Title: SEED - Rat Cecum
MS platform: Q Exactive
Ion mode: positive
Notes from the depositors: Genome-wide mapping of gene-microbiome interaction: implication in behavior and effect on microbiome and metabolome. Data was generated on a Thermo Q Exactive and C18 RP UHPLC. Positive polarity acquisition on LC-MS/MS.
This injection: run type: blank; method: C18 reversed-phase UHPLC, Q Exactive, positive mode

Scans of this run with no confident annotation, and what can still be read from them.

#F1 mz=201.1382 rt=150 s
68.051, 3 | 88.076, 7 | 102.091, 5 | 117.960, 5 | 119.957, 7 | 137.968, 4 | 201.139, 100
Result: Ion formula probably C13H17N2+. A better scan would help confirm this.

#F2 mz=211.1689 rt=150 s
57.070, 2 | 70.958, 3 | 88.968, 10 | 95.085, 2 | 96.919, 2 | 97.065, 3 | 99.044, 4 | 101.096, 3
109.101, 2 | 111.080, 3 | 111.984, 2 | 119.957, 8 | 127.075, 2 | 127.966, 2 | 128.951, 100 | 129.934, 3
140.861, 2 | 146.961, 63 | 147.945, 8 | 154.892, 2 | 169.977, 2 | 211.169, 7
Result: The ion is C13H23O2+. A better scan would help confirm this. Some main peaks are unassigned, so the spectrum may be mixed.

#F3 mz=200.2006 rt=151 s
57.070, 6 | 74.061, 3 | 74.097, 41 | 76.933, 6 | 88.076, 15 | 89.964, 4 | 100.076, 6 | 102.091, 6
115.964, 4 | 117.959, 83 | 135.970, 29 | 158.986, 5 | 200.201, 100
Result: C12H26NO+; most likely C12H25NO as [M+H]+. No structure assigned.

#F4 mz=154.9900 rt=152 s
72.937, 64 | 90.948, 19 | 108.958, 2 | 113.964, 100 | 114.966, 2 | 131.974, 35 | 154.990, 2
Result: Likely inorganic or metal-containing ion. Confidence 0.80.

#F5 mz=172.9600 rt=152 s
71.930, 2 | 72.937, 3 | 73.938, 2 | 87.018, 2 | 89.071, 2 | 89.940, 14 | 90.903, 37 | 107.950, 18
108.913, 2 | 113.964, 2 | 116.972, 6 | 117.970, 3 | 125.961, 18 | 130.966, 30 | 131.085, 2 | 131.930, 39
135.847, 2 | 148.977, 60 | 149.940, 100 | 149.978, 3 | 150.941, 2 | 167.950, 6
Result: Likely inorganic or metal-containing ion. Confidence 0.80.

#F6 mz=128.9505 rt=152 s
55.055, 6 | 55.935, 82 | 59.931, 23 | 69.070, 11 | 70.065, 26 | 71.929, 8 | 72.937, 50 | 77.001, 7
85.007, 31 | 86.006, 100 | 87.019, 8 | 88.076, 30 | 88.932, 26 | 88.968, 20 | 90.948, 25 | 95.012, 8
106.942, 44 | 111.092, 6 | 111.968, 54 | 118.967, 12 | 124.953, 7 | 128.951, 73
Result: Likely inorganic or metal-containing ion. Confidence 0.80.

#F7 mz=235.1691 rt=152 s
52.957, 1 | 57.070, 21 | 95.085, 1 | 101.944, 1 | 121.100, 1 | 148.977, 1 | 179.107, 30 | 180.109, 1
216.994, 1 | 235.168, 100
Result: [M+H]+ of C15H22O2; a weak lead is 3,5-Ditert-butyl-4-hydroxybenzaldehyde, CC(C)(C)c1cc(C=O)cc(C(C)(C)C)c1O or something close to it. Confidence 0.58.
Possible structures for C15H22O2 [M+H]+ (probability): 3,5-Ditert-butyl-4-hydroxybenzaldehyde, CC(C)(C)c1cc(C=O)cc(C(C)(C)C)c1O: 0.44 | 3,5-Di-tert-butylsalicylaldehyde, CC(C)(C)c1cc(C=O)c(O)c(C(C)(C)C)c1: 0.06 | something else: 0.50
Peaks: 57.070: C4H9+ (C11H14O2 lost) | 179.107: C11H15O2+ (C4H8 lost) | 235.168: precursor

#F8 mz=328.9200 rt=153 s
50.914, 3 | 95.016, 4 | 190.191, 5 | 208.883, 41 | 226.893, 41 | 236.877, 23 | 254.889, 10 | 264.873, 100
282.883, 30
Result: Likely inorganic or metal-containing ion. Confidence 0.80.

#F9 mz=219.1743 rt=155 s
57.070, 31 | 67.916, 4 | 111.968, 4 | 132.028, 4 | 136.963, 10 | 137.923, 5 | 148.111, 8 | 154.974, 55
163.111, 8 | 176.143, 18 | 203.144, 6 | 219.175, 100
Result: The ion is C15H23O+. A better scan would help confirm this.

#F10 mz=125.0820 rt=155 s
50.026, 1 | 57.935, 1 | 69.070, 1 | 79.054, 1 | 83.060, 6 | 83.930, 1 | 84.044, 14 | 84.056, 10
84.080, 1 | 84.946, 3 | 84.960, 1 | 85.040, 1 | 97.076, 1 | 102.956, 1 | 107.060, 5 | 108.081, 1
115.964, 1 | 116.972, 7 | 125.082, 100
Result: Ion formula probably C5H9N4+.

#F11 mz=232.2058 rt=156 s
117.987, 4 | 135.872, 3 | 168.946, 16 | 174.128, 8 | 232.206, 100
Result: Ion formula probably C16H26N+.

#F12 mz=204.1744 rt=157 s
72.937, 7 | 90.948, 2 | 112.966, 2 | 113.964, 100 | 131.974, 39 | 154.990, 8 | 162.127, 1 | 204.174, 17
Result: Ion formula probably C14H22N+. This spectrum alone may not be enough to confirm it. Some main peaks are unassigned, so the spectrum may be mixed.

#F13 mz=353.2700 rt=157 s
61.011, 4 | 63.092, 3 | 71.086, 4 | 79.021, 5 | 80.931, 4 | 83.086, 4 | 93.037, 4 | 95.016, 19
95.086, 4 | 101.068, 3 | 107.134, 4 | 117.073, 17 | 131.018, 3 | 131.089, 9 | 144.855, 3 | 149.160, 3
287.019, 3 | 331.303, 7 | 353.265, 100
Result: No formula scored well. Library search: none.

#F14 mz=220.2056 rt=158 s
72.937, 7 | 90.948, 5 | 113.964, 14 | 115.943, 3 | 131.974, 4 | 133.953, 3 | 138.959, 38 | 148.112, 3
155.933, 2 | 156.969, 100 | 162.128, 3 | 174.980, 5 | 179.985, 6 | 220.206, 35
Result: Likely inorganic or metal-containing ion. Confidence 0.80.

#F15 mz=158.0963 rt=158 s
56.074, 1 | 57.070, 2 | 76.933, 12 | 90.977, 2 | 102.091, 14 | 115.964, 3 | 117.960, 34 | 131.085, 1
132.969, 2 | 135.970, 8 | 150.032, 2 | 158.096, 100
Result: Likely inorganic or metal-containing ion. Confidence 0.80.
